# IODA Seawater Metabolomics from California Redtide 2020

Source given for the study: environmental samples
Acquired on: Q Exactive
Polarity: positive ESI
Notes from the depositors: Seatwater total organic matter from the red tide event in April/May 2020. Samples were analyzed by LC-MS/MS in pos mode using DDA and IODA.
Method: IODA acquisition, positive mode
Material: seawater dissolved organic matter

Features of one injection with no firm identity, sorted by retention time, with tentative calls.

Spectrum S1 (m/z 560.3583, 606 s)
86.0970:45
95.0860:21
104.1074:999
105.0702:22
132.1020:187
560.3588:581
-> Formula candidates: C32H50NO7+ (score 0.84, explains 97%). Assuming C32H50NO7+: assigned ions: 132.1020 C6H14NO2+, 104.1074 C5H14NO+, 86.0970 C5H12N+.

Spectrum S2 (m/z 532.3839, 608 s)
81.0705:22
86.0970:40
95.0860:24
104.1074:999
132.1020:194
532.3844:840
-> Formula candidates: C28H54NO8+ (score 0.87, explains 97%). Assuming C28H54NO8+: fragments: 132.1020 C6H14NO2+, 104.1074 C5H14NO+.

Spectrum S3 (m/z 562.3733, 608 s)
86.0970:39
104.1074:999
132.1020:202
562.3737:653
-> Tentative composition C32H52NO7+.
Peak formulas, by exact mass: 104.1074 C5H14NO+; 132.1020 C6H14NO2+; 562.3737 precursor

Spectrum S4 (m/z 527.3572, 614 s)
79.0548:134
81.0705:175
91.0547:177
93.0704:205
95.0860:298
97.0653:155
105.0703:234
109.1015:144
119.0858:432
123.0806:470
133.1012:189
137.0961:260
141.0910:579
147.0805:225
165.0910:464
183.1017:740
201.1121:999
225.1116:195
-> Tentative composition C29H51O8+.
Peak formulas, by exact mass: 79.0548 C6H7+; 81.0705 C6H9+; 91.0547 C7H7+; 93.0704 C7H9+; 95.0860 C7H11+; 97.0653 C6H9O+; 105.0703 C8H9+; 109.1015 C8H13+; 119.0858 C9H11+; 123.0806 C8H11O+; 137.0961 C9H13O+; 141.0910 C8H13O2+; 147.0805 C10H11O+; 165.0910 C10H13O2+; 183.1017 C10H15O3+; 201.1121 C10H17O4+; 225.1116 C12H17O4+

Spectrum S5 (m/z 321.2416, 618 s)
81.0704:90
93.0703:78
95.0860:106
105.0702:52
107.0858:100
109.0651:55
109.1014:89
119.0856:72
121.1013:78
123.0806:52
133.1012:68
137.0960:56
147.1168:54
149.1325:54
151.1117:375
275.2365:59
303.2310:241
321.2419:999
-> C20H33O3+; most likely C20H32O3 as [M+H]+. No structure assigned.
Peak formulas, by exact mass: 81.0704 C6H9+; 93.0703 C7H9+; 95.0860 C7H11+; 105.0702 C8H9+; 107.0858 C8H11+; 109.0651 C7H9O+; 109.1014 C8H13+; 119.0856 C9H11+; 123.0806 C8H11O+ (loss of C12H22O2); 137.0960 C9H13O+ (loss of C11H20O2); 147.1168 C11H15+ (loss of C9H18O3); 149.1325 C11H17+ (loss of C9H16O3); 151.1117 C10H15O+ (loss of C10H18O2); 275.2365 C19H31O+ (loss of CH2O2); 321.2419 precursor
Chance of each structure for C20H32O3 [M+H]+: 11-(3,4-dimethyl-5-propylfuran-2-yl)undec-10-enoic acid, CCCc1oc(C=CCCCCCCCCC(=O)O)c(C)c1C: 0.35; 6-Oxocativic acid, CC1=CC(=O)C2C(C)(C)CCCC2(C)C1CCC(C)CC(=O)O: 0.16; none of these: 0.49

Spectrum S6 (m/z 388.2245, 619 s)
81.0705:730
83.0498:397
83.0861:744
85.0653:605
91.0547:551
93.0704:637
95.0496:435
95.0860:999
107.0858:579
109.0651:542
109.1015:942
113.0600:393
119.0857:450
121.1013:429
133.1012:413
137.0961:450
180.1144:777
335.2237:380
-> By mass alone: 137.0961 C9H13O+, 119.0857 C9H11+, 113.0600 C6H9O2+, 109.1015 C8H13+, 109.0651 C7H9O+, 107.0858 C8H11+, 95.0860 C7H11+, 95.0496 C6H7O+, 93.0704 C7H9+, 91.0547 C7H7+, 85.0653 C5H9O+, 83.0861 C6H11+.

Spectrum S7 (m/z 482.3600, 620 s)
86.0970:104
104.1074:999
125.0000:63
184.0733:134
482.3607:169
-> Likely the lipid LPC O-16:0 (C24H52NO6P, [M+H]+).
Peak formulas, by exact mass: 86.0970 C5H12N+; 104.1074 C5H14NO+; 125.0000 C2H6O4P+; 184.0733 C5H15NO4P+; 482.3607 precursor

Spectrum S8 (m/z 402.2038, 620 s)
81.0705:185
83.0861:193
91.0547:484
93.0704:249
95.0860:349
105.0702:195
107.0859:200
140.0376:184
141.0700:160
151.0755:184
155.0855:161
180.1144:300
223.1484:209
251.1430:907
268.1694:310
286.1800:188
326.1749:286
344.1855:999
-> By mass alone: 155.0855 C12H11+, 151.0755 C9H11O2+, 141.0700 C11H9+, 107.0859 C8H11+, 105.0702 C8H9+, 95.0860 C7H11+, 93.0704 C7H9+, 91.0547 C7H7+, 83.0861 C6H11+.

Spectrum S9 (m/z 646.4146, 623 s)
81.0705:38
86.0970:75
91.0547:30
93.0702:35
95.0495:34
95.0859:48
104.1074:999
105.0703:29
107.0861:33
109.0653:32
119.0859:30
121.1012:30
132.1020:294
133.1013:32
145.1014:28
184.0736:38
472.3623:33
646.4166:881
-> Formula candidates: C33H60NO11+ (score 0.35, explains 100%). By mass alone: 132.1020 C6H14NO2+, 104.1074 C5H14NO+, 86.0970 C5H12N+.

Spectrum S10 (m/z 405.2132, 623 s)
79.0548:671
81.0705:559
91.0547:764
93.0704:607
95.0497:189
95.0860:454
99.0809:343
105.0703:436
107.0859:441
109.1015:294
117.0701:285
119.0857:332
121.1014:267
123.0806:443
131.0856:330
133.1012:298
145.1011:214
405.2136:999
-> By mass alone: 123.0806 C8H11O+, 119.0857 C9H11+, 117.0701 C9H9+, 109.1015 C8H13+, 107.0859 C8H11+, 105.0703 C8H9+, 99.0809 C6H11O+, 95.0860 C7H11+, 95.0497 C6H7O+, 93.0704 C7H9+, 91.0547 C7H7+, 81.0705 C6H9+.

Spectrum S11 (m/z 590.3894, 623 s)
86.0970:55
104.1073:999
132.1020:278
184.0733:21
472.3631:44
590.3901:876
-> Formula candidates: C30H56NO10+ (score 0.83, explains 100%). Assuming C30H56NO10+: fragments: 472.3631 C26H50NO6+, 132.1020 C6H14NO2+, 104.1073 C5H14NO+, 86.0970 C5H12N+.

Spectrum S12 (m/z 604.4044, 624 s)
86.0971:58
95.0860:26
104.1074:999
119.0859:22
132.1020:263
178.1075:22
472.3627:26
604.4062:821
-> Formula candidates: C31H58NO10+ (score 0.58, explains 88%). By mass alone: 132.1020 C6H14NO2+, 104.1074 C5H14NO+.

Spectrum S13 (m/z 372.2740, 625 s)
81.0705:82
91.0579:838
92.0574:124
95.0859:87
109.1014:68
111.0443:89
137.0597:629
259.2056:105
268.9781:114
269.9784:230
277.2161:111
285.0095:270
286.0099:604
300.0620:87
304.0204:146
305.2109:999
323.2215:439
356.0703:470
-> C20H38NO5+; most likely C20H34O5 as [M+NH4]+. No structure assigned. Much of the strong signal is not assigned to this ion.

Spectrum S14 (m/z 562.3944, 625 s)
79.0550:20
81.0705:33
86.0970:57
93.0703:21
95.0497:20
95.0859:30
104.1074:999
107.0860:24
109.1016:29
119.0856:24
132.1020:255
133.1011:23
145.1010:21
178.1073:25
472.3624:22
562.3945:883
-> Formula candidates: C29H56NO9+ (score 0.82, explains 92%). By mass alone: 132.1020 C6H14NO2+, 104.1074 C5H14NO+, 86.0970 C5H12N+.

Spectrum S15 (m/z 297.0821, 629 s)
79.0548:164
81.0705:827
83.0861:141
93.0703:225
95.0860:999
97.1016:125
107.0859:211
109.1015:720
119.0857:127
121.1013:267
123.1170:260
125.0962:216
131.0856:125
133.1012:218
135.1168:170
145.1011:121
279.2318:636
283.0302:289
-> By mass alone: 95.0860 C7H11+, 93.0703 C7H9+, 83.0861 C6H11+, 81.0705 C6H9+, 79.0548 C6H7+.

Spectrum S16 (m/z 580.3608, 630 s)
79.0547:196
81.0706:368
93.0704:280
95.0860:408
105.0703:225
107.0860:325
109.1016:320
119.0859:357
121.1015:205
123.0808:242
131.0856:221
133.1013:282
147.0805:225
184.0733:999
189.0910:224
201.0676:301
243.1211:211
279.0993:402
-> Tentative composition C28H55NO9P+. The call may need more than this one scan.
Peak formulas, by exact mass: 79.0547 C6H7+; 81.0706 C6H9+; 93.0704 C7H9+; 95.0860 C7H11+; 105.0703 C8H9+; 107.0860 C8H11+; 109.1016 C8H13+; 119.0859 C9H11+; 123.0808 C8H11O+; 147.0805 C10H11O+; 184.0733 C5H15NO4P+; 189.0910 C12H13O2+; 201.0676 C9H14O3P+; 279.0993 C11H20O6P+

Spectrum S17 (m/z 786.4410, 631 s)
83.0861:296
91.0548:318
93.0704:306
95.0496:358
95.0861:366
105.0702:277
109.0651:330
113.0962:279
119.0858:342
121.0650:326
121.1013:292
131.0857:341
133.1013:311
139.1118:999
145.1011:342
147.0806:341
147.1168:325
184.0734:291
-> By mass alone: 147.1168 C11H15+, 139.1118 C9H15O+, 121.0650 C8H9O+, 119.0858 C9H11+, 113.0962 C7H13O+, 109.0651 C7H9O+, 105.0702 C8H9+, 95.0861 C7H11+, 95.0496 C6H7O+, 93.0704 C7H9+, 91.0548 C7H7+, 83.0861 C6H11+.

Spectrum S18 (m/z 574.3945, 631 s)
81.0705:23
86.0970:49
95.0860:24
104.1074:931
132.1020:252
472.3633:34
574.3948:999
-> Formula candidates: C30H56NO9+ (score 0.79, explains 97%). By mass alone: 132.1020 C6H14NO2+, 104.1074 C5H14NO+, 86.0970 C5H12N+.

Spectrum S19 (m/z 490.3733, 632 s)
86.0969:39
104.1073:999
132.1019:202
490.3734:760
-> [M+H]+ of C26H51NO7; probably LDGCC 16:0, CCCCCCCCCCCCCCCC(=O)OCC(O)COC(OCC[N+](C)(C)C)C(=O)[O-] or a near isomer.
Peak formulas, by exact mass: 104.1073 C5H14NO+; 132.1019 C6H14NO2+; 490.3734 precursor
Chance of each structure for C26H51NO7 [M+H]+: LDGCC 16:0, CCCCCCCCCCCCCCCC(=O)OCC(O)COC(OCC[N+](C)(C)C)C(=O)[O-]: 0.84; none of these: 0.16

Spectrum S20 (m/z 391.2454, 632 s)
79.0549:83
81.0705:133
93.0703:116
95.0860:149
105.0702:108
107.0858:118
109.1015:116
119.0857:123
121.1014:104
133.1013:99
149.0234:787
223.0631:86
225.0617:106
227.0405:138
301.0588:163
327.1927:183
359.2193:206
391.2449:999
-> Tentative composition C21H36NaO5+.
Peak formulas, by exact mass: 79.0549 C6H7+; 81.0705 C6H9+; 93.0703 C7H9+; 95.0860 C7H11+; 105.0702 C8H9+; 107.0858 C8H11+; 109.1015 C8H13+; 119.0857 C9H11+; 149.0234 C8H5O3+; 359.2193 C20H32NaO4+ (loss of CH4O); 391.2449 precursor

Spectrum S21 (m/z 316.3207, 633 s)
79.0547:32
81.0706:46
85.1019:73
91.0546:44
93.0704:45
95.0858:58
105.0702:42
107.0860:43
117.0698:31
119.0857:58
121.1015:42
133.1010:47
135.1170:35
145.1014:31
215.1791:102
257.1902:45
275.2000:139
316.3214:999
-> Tentative composition C19H42NO2+. The call may need more than this one scan.

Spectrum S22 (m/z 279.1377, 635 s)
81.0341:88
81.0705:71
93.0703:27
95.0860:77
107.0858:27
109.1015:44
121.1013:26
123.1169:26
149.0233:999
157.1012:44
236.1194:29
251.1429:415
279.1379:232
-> Tentative composition C19H19O2+. Much of the strong signal is not assigned to this ion.

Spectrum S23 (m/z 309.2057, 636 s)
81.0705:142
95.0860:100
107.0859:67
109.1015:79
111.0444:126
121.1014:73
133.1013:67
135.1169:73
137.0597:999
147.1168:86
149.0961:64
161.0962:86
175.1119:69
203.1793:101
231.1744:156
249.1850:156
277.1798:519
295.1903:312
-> C18H29O4+; most likely C18H28O4 as [M+H]+. No structure assigned.
Peak formulas, by exact mass: 81.0705 C6H9+; 95.0860 C7H11+; 107.0859 C8H11+; 109.1015 C8H13+; 111.0444 C6H7O2+ (loss of C12H22O2); 135.1169 C10H15+ (loss of C8H14O4); 137.0597 C8H9O2+ (loss of C10H20O2); 147.1168 C11H15+ (loss of C7H14O4); 149.0961 C10H13O+ (loss of C8H16O3); 161.0962 C11H13O+ (loss of C7H16O3); 175.1119 C12H15O+ (loss of C6H14O3); 203.1793 C15H23+ (loss of C3H6O4); 231.1744 C16H23O+ (loss of C2H6O3); 249.1850 C16H25O2+ (loss of C2H4O2); 277.1798 C17H25O3+ (loss of CH4O); 295.1903 C17H27O4+ (loss of CH2)

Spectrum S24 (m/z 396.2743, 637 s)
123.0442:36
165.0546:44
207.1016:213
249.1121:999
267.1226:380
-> Tentative composition C22H38NO5+. Much of the strong signal is not assigned to this ion.

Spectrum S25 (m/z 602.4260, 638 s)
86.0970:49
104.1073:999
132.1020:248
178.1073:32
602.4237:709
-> Formula candidates: C32H60NO9+ (score 0.82, explains 100%). By mass alone: 132.1020 C6H14NO2+, 104.1073 C5H14NO+.
